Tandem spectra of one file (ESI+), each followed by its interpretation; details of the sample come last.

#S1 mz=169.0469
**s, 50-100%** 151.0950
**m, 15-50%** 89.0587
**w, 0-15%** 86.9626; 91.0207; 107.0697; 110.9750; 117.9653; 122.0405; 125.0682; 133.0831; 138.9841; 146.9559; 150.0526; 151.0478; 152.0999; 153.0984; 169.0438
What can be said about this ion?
Tentative composition C6H10NaO4+. Much of the strong signal is not assigned to this ion. Retention 0.7 min.

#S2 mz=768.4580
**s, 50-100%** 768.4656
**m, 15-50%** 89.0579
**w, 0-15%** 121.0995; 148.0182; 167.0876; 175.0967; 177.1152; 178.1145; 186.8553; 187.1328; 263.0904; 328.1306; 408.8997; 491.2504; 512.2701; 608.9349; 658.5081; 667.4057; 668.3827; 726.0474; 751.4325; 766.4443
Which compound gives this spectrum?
Losses from the precursor: NH3 to 751.4325. By mass alone: 89.0579 C4H9O2+. Often a marker: 89.0579 (polyethylene glycol unit); isomers are possible. Retention 3.5 min.

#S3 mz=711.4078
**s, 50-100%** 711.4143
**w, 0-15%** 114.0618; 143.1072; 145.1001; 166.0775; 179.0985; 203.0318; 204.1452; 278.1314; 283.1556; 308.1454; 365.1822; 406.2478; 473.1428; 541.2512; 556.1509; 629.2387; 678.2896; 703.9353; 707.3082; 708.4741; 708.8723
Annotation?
Tentative composition C32H64NaO15+. Another ion of the same compound would help confirm this. Retention 4.5 min.

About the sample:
Sample origin: Homo sapiens
Instrument: maXis
Preparation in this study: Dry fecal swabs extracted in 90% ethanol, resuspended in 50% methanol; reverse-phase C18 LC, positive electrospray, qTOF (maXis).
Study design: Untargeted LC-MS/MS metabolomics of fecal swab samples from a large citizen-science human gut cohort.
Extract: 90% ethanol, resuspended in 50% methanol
Material: feces
Clinical group: healthy
Dataset: AmericanGut3K dataset
Tags: Fecal
Accession: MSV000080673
